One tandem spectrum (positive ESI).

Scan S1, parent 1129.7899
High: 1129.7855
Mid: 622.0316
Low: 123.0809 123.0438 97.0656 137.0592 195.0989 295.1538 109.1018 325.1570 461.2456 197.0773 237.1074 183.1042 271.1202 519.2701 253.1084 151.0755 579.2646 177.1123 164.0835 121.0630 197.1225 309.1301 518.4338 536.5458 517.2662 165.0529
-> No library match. Formula: undetermined. Small ions: 109.1018 C8H13+. It comes off at 9.5 min.

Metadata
Species named by the depositors: Homo sapiens
MS platform: maXis
Method: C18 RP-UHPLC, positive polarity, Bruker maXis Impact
Extract: ethanol
Project: CIAO C18-LC-MS/MS Positive Polarity
